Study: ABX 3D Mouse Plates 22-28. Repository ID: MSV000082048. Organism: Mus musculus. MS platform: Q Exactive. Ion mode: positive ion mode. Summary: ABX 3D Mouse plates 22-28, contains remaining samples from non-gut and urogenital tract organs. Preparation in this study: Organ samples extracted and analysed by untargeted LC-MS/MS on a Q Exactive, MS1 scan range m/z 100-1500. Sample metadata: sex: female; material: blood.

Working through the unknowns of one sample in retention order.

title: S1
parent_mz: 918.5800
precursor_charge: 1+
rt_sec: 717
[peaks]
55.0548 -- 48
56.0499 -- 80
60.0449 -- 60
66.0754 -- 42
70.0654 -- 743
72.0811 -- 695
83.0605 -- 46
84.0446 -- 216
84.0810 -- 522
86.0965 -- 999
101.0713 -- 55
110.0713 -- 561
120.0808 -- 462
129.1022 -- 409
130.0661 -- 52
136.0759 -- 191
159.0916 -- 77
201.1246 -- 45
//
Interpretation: Small ions: 110.0713 C5H8N3+, 86.0965 C5H12N+, 84.0810 C5H10N+, 72.0811 C4H10N+, 70.0654 C4H8N+. Commonly read as 110.0713 (histidine immonium), 86.0965 (leucine or isoleucine immonium), 84.0810 (lysine or pipecolate immonium), though other structures fit. No confident formula. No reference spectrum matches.

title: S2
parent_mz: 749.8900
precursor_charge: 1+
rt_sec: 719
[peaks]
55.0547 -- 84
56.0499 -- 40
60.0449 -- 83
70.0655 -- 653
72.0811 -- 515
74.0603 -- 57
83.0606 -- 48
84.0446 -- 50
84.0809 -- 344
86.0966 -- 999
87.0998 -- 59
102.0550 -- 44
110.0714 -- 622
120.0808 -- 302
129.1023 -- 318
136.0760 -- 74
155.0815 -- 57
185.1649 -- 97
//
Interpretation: Small ions: 110.0714 C5H8N3+, 86.0966 C5H12N+, 84.0809 C5H10N+, 72.0811 C4H10N+, 70.0655 C4H8N+. Commonly read as 110.0714 (histidine immonium), 86.0966 (leucine or isoleucine immonium), 84.0809 (lysine or pipecolate immonium), though other structures fit. No confident formula. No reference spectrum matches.

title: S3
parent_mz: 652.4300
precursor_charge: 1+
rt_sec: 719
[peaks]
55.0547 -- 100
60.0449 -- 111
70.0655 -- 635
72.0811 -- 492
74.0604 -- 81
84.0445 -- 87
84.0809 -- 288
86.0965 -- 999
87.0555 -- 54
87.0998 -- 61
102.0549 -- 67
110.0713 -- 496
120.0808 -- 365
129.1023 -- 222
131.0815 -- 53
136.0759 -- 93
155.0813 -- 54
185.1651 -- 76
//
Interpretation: Small ions: 120.0808 C8H10N+, 110.0713 C5H8N3+, 86.0965 C5H12N+, 72.0811 C4H10N+, 70.0655 C4H8N+. Commonly read as 120.0808 (phenylalanine immonium), 110.0713 (histidine immonium), 86.0965 (leucine or isoleucine immonium), though other structures fit. No confident formula. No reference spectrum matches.

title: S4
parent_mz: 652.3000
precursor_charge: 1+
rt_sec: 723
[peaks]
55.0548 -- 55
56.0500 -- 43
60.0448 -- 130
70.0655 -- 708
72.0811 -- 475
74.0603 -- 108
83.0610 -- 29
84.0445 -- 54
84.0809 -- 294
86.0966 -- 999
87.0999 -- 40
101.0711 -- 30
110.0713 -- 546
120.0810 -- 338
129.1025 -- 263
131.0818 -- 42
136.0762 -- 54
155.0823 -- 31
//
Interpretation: Small ions: 120.0810 C8H10N+, 110.0713 C5H8N3+, 86.0966 C5H12N+, 72.0811 C4H10N+, 70.0655 C4H8N+. Commonly read as 120.0810 (phenylalanine immonium), 110.0713 (histidine immonium), 86.0966 (leucine or isoleucine immonium), though other structures fit. No confident formula. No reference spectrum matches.

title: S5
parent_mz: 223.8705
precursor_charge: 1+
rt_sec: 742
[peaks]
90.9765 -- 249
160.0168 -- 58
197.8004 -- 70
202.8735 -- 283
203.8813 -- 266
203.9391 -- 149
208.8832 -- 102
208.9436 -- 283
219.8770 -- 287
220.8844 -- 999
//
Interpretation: Reads as inorganic or metal-containing ion. Confidence 0.65.
